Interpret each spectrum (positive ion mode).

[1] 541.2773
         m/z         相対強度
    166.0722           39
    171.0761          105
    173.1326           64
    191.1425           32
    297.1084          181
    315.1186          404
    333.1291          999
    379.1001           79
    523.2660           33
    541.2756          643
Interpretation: Low-mass fragments fit 173.1326 C13H17+, 171.0761 C7H11N2O3+. Formula candidates: C27H37N6O6+ 0.13; C26H41N2O10+ 0.10. Observed at 1.9 min.

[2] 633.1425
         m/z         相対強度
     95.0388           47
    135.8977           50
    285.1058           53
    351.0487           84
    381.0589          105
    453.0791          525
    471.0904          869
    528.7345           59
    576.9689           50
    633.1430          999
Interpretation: Tentatively Lutonarin, O=c1cc(-c2ccc(O)c(O)c2)oc2cc(OC3OC(CO)C(O)C(O)C3O)c(C3OC(CO)C(O)C(O)C3O)c(O)c12 or a related isomer (C27H30O16, [M+Na]+). Observed at 2.1 min.
Annotated peaks: 633.1430: C27H30NaO16+ precursor | 471.0904: C21H20NaO11+ (loss of C6H10O5) | 453.0791: C21H18NaO10+ (loss of C6H12O6)
Structure candidates for C27H30O16 [M+Na]+, most likely first: 19% Lutonarin, O=c1cc(-c2ccc(O)c(O)c2)oc2cc(OC3OC(CO)C(O)C(O)C3O)c(C3OC(CO)C(O)C(O)C3O)c(O)c12 | 6% Meloside L, O=c1cc(-c2ccc(O)c(O)c2)oc2cc(O)c(C3OC(CO)C(O)C(O)C3OC3OC(CO)C(O)C(O)C3O)c(O)c12 | 4% 2''-O-Galactopyranosylorientin, O=c1cc(-c2ccc(O)c(O)c2)oc2c(C3OC(CO)C(O)C(O)C3OC3OC(CO)C(O)C(O)C3O)c(O)cc(O)c12 | 71% something else

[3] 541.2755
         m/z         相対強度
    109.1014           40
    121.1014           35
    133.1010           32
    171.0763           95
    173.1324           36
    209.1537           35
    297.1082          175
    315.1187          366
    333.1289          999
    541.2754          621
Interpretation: Formula candidates: C26H41N2O10+ 0.70. Under C26H41N2O10+: peaks explained: 333.1289 C13H21N2O8+, 315.1187 C13H19N2O7+, 297.1082 C13H17N2O6+, 171.0763 C7H11N2O3+, 109.1014 C8H13+. Observed at 3.5 min.

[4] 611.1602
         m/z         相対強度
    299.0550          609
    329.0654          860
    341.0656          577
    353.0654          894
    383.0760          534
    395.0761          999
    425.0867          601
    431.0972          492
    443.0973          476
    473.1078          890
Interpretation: Composition C27H31O16+; not identified further. Observed at 3.6 min.
Annotated peaks: 473.1078: C23H21O11+ (loss of C4H10O5) | 443.0973: C22H19O10+ (loss of C5H12O6) | 431.0972: C21H19O10+ (loss of C6H12O6) | 383.0760: C20H15O8+ | 353.0654: C19H13O7+ | 341.0656: C18H13O7+ | 329.0654: C17H13O7+ | 299.0550: C16H11O6+

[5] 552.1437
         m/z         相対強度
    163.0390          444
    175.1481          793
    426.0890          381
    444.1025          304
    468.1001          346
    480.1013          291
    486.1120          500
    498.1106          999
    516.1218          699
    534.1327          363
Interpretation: Composition C25H27O14+; not identified further. The selected precursor is its M+1 isotope peak. Observed at 3.7 min.

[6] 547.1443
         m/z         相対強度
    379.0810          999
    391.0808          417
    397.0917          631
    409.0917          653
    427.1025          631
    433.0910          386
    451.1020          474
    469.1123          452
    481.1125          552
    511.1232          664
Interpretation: [M+H-H2O]+ of C26H28O14; probably Isoschaftoside, O=c1cc(-c2ccc(O)cc2)oc2c(C3OC(CO)C(O)C(O)C3O)c(O)c(C3OCC(O)C(O)C3O)c(O)c12 or a near isomer. Class: Flavonoids. Observed at 4.0 min.
Annotated peaks: 511.1232: C26H23O11+ (loss of 2 H2O) | 481.1125: C25H21O10+ (loss of CH6O3) | 469.1123: C24H21O10+ (loss of C2H6O3) | 451.1020: C24H19O9+ (loss of C2H8O4) | 433.0910: C24H17O8+ (loss of C2H10O5) | 427.1025: C22H19O9+ (loss of C4H8O4) | 409.0917: C22H17O8+ (loss of C4H10O5) | 397.0917: C21H17O8+ (loss of C5H10O5) | 379.0810: C21H15O7+ (loss of C5H12O6)
Structure candidates for C26H28O14 [M+H-H2O]+, most likely first: 30% Schaftoside, O=c1cc(-c2ccc(O)cc2)oc2c(C3OCC(O)C(O)C3O)c(O)c(C3OC(CO)C(O)C(O)C3O)c(O)c12 | 23% Isoschaftoside, O=c1cc(-c2ccc(O)cc2)oc2c(C3OC(CO)C(O)C(O)C3O)c(O)c(C3OCC(O)C(O)C3O)c(O)c12 | 8% Apigenin 6-C-glucoside 8-C-arabinoside, O=c1cc(-c2ccc(O)cc2)oc2c(C3OC(CO)C(O)C3O)c(O)c(C3OC(CO)C(O)C(O)C3O)c(O)c12 | 3% O=c1cc(-c2ccc(O)cc2)oc2c(C3OC(CO)C(O)C(O)C3O)c(O)c(C3OC(CO)C(O)C3O)c(O)c12 | 36% something else

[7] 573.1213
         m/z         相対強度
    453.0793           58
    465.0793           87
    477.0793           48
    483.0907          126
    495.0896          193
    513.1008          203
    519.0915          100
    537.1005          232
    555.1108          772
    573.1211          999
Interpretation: Tentatively 6,8-Di-C-arabionopyranosylluteolin, O=c1cc(-c2ccc(O)c(O)c2)oc2c(C3OCC(O)C(O)C3O)c(O)c(C3OCC(O)C(O)C3O)c(O)c12 or a related isomer (C25H26O14, [M+Na]+). Observed at 4.1 min.
Annotated peaks: 573.1211: C25H26NaO14+ precursor | 555.1108: C25H24NaO13+ (loss of H2O) | 513.1008: C23H22NaO12+ (loss of C2H4O2) | 495.0896: C23H20NaO11+ (loss of C2H6O3) | 465.0793: C22H18NaO10+ (loss of C3H8O4) | 453.0793: C21H18NaO10+ (loss of C4H8O4)
Structure candidates for C25H26O14 [M+Na]+, most likely first: 19% 6,8-Di-C-arabionopyranosylluteolin, O=c1cc(-c2ccc(O)c(O)c2)oc2c(C3OCC(O)C(O)C3O)c(O)c(C3OCC(O)C(O)C3O)c(O)c12 | 81% something else

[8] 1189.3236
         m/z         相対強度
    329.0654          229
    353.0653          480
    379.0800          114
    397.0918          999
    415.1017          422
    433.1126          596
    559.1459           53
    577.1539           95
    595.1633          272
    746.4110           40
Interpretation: Tentative composition C54H61O30+. Observed at 4.1 min.
Annotated peaks: 433.1126: C21H21O10+ | 415.1017: C21H19O9+ | 397.0918: C21H17O8+ | 379.0800: C21H15O7+ | 353.0653: C19H13O7+ | 329.0654: C17H13O7+

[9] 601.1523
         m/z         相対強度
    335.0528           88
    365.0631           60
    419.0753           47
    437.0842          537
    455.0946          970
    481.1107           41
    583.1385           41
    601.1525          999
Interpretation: [M+Na]+ of C27H30O14; probably isovitexin 2''-O-rhamnoside, CC1OC(OC2C(c3c(O)cc4oc(-c5ccc(O)cc5)cc(=O)c4c3O)OC(CO)C(O)C2O)C(O)C(O)C1O or a near isomer. Observed at 4.3 min.
Annotated peaks: 601.1525: C27H30NaO14+ precursor | 481.1107: C23H22NaO10+ (loss of C4H8O4) | 455.0946: C21H20NaO10+ (loss of C6H10O4) | 437.0842: C21H18NaO9+ (loss of C6H12O5) | 419.0753: C21H16NaO8+ (loss of C6H14O6) | 365.0631: C18H14NaO7+ | 335.0528: C17H12NaO6+
Structure candidates for C27H30O14 [M+Na]+, most likely first: 6% Isovitexin 7-O-rhamnoside, CC1OC(Oc2cc3oc(-c4ccc(O)cc4)cc(=O)c3c(O)c2C2OC(CO)C(O)C(O)C2O)C(O)C(O)C1O | 4% isovitexin 2''-O-rhamnoside, CC1OC(OC2C(c3c(O)cc4oc(-c5ccc(O)cc5)cc(=O)c4c3O)OC(CO)C(O)C2O)C(O)C(O)C1O | 90% something else

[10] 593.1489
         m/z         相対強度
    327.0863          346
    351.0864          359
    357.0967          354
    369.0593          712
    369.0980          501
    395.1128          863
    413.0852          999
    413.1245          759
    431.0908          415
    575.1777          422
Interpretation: Tentative composition C27H29O15+. A better scan would help confirm this. Observed at 4.3 min.
Annotated peaks: 413.1245: C22H21O8+ (loss of C5H8O7) | 413.0852: C21H17O9+ (loss of C6H12O6) | 395.1128: C22H19O7+ (loss of C5H10O8) | 369.0980: C20H17O7+ | 369.0593: C19H13O8+ | 357.0967: C19H17O7+ | 351.0864: C20H15O6+ | 327.0863: C18H15O6+

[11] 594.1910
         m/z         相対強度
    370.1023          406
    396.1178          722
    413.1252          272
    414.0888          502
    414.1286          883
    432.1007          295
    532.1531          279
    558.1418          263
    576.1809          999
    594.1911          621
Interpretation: Mass differences fit H2O to 576.1809, C6H12O6 to 414.1286. Formula candidates: C30H32N3O8S+ 0.12; C24H31F3N3O11+ 0.11. Observed at 4.3 min.

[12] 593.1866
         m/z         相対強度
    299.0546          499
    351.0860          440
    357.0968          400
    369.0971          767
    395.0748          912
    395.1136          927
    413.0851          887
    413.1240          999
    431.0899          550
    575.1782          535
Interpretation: Tentatively COc1cc(-c2cc(=O)c3c(O)c(C4CC(O)C(O)C(C)O4)c(OC4OC(CO)C(O)C(O)C4O)cc3o2)ccc1O or a related isomer (C28H32O14, [M+H]+). Observed at 4.4 min.
Annotated peaks: 575.1782: C28H31O13+ (loss of H2O) | 413.1240: C22H21O8+ (loss of C6H12O6) | 413.0851: C21H17O9+ (loss of C7H16O5) | 395.1136: C22H19O7+ (loss of C6H14O7) | 369.0971: C20H17O7+ | 357.0968: C19H17O7+ | 351.0860: C20H15O6+ | 299.0546: C16H11O6+

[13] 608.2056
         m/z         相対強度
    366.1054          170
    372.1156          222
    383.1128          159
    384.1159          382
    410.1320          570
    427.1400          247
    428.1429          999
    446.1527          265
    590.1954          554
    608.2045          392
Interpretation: Composition C29H35O14+; not identified further. The selected precursor is its M+1 isotope peak. Observed at 4.4 min.

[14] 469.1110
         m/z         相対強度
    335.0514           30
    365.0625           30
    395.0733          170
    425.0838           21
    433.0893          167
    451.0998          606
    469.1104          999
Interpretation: Tentatively COc1cc(-c2cc(=O)c3c(O)c(C4OC(C)C(O)C(O)C4O)c(O)cc3o2)ccc1O or a related isomer (C22H22O10, [M+Na]+). Observed at 4.6 min.
Annotated peaks: 469.1104: C22H22NaO10+ precursor | 451.0998: C22H20NaO9+ (loss of H2O) | 395.0733: C19H16NaO8+ (loss of C3H6O2) | 365.0625: C18H14NaO7+ (loss of C4H8O3) | 335.0514: C17H12NaO6+ (loss of C5H10O4)

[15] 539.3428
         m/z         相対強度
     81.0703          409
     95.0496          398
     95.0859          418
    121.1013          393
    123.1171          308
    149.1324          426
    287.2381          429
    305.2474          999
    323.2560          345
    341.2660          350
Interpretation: Low-mass fragments fit 149.1324 C11H17+, 123.1171 C9H15+, 121.1013 C9H13+, 95.0859 C7H11+, 95.0496 C6H7O+, 81.0703 C6H9+. Observed at 4.7 min.

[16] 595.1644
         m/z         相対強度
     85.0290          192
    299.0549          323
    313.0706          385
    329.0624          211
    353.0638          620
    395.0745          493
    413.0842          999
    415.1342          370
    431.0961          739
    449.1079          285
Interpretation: Composition C27H31O15+; not identified further. A better scan would help confirm this. Observed at 4.7 min.

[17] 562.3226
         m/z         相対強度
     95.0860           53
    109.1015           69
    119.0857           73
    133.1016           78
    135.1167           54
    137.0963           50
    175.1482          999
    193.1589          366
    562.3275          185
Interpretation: Likely formula C27H44O11 ([M+NH4]+, ion C27H48NO11+). Observed at 4.8 min.
Annotated peaks: 562.3275: C27H48NO11+ precursor | 193.1589: C13H21O+ | 175.1482: C13H19+ | 137.0963: C9H13O+ | 135.1167: C10H15+ | 133.1016: C10H13+ | 119.0857: C9H11+ | 109.1015: C8H13+ | 95.0860: C7H11+

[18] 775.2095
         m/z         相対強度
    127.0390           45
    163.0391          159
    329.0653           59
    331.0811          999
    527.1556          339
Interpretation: [M+H]+ of C36H38O19; probably COc1cc(C(O)C(CO)Oc2c(OC)cc(-c3cc(=O)c4c(O)cc(OC5OC(COC(=O)CC(=O)O)C(O)C(O)C5O)cc4o3)cc2OC)ccc1O or a near isomer. Observed at 5.2 min.
Annotated peaks: 527.1556: C27H27O11+ | 331.0811: C17H15O7+ | 329.0653: C17H13O7+ | 163.0391: C9H7O3+ | 127.0390: C6H7O3+
Structure candidates for C36H38O19 [M+H]+, most likely first: 47% COc1cc(C(O)C(CO)Oc2c(OC)cc(-c3cc(=O)c4c(O)cc(OC5OC(COC(=O)CC(=O)O)C(O)C(O)C5O)cc4o3)cc2OC)ccc1O | 53% something else

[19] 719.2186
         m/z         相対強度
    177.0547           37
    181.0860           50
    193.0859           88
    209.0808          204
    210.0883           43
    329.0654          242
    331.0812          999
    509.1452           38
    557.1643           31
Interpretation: Likely formula C34H38O17 ([M+H]+, ion C34H39O17+). Observed at 5.3 min.
Annotated peaks: 331.0812: C17H15O7+ | 329.0654: C17H13O7+ | 209.0808: C11H13O4+ | 193.0859: C11H13O3+ | 181.0860: C10H13O3+

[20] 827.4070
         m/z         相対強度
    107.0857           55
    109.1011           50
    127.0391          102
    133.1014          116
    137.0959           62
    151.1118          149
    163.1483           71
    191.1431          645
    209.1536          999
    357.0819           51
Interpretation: Low-mass fragments fit 163.1483 C12H19+, 133.1014 C10H13+, 127.0391 C6H7O3+, 109.1011 C8H13+, 107.0857 C8H11+. Observed at 5.3 min.

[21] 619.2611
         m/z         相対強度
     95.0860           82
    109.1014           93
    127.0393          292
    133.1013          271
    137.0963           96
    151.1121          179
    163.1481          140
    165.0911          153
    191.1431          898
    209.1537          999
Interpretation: Tentative composition C28H43O15+. Observed at 5.3 min.
Annotated peaks: 209.1537: C13H21O2+ | 191.1431: C13H19O+ | 165.0911: C10H13O2+ | 163.1481: C12H19+ | 151.1121: C10H15O+ | 137.0963: C9H13O+ | 133.1013: C10H13+ | 127.0393: C6H7O3+ | 109.1014: C8H13+ | 95.0860: C7H11+

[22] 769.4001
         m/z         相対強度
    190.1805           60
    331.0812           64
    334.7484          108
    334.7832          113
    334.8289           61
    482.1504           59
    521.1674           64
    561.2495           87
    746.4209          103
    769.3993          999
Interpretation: Composition C39H61O15+; not identified further. A better scan would help confirm this. Observed at 5.5 min.

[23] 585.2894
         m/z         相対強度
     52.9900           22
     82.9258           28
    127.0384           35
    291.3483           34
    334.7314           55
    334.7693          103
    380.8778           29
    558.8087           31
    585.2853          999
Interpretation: Tentative composition C27H46NaO12+. A better scan would help confirm this. Observed at 5.5 min.

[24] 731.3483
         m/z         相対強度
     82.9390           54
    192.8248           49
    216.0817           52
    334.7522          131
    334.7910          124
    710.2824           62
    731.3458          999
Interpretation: Tentative composition C33H56NaO16+. Another ion of the same compound would help confirm this. Observed at 5.6 min.

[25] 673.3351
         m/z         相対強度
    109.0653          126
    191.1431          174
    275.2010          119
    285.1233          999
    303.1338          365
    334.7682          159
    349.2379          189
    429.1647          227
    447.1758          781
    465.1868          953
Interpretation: Low-mass fragments fit 109.0653 C7H9O+. Observed at 5.6 min.

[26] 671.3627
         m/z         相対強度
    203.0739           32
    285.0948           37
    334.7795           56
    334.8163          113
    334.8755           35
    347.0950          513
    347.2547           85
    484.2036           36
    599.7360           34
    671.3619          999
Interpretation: Tentative composition C34H55O13+. Another ion of the same compound would help confirm this. Observed at 5.9 min.

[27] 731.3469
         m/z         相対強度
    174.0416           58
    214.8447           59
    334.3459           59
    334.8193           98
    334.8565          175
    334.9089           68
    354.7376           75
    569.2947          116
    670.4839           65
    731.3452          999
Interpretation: Tentative composition C33H56NaO16+. Another ion of the same compound would help confirm this. Observed at 6.0 min.

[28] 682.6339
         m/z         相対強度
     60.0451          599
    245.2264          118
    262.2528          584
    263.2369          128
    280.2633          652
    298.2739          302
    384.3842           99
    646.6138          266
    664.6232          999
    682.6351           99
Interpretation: Likely formula C42H83NO5 ([M+H]+, ion C42H84NO5+). Observed at 7.7 min.
Annotated peaks: 682.6351: C42H84NO5+ precursor | 664.6232: C42H82NO4+ (loss of H2O) | 646.6138: C42H80NO3+ (loss of 2 H2O) | 384.3842: C24H50NO2+ | 298.2739: C18H36NO2+ | 280.2633: C18H34NO+ | 263.2369: C18H31O+ | 262.2528: C18H32N+ | 245.2264: C18H29+ | 60.0451: C2H6NO+

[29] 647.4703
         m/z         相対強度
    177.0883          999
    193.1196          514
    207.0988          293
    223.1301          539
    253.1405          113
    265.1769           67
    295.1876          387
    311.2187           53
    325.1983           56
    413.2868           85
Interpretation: No annotation. Observed at 7.8 min.

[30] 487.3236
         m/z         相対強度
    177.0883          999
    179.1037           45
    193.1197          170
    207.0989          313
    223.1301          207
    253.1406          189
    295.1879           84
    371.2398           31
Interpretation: Formula candidates: C24H48NaO8+ 0.46. Observed at 7.8 min.

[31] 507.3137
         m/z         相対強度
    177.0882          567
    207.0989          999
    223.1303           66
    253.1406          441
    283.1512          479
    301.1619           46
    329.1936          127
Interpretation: No confident match or formula. Observed at 7.8 min.

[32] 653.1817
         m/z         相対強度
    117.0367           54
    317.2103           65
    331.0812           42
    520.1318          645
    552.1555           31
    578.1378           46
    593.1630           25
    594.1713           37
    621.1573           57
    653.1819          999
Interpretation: Formula candidates: C28H33N2O16+ 0.26. Observed at 7.9 min.

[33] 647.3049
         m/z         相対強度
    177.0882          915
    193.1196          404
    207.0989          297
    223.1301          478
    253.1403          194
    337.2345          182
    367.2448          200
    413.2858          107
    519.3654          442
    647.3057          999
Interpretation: Tentative composition C32H48NaO12+. A better scan would help confirm this. Observed at 7.9 min.
Annotated peaks: 647.3057: C32H48NaO12+ precursor | 367.2448: C19H36NaO5+ | 337.2345: C18H34NaO4+ | 253.1403: C12H22NaO4+ | 223.1301: C11H20NaO3+ | 207.0989: C10H16NaO3+ | 193.1196: C10H18NaO2+ | 177.0882: C9H14NaO2+

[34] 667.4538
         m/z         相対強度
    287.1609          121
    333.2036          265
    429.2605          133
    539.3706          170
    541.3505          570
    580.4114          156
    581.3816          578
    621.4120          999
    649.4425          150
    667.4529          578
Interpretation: Likely formula C39H64O7 ([M+Na]+, ion C39H64NaO7+). Observed at 8.0 min.
Annotated peaks: 667.4529: C39H64NaO7+ precursor | 649.4425: C39H62NaO6+ (loss of H2O) | 621.4120: C37H58NaO6+ (loss of C2H6O) | 539.3706: C32H52NaO5+ (loss of C7H12O2) | 429.2605: C24H38NaO5+ | 333.2036: C18H30NaO4+ | 287.1609: C16H24NaO3+

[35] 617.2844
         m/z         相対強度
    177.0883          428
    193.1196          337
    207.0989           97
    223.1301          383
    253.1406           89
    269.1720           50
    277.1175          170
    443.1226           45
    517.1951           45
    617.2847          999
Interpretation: Not annotated. Observed at 8.1 min.

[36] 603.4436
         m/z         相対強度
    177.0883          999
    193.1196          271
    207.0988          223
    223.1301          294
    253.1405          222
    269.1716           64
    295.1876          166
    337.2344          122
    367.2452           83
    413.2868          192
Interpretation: Not annotated. Observed at 8.2 min.

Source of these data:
Species: Saccharum officinarum
MS platform: Orbitrap Fusion
Sample: setting: botanical garden, adult live plants; material: leaf
Dataset: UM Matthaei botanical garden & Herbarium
Tags: Plant peptides
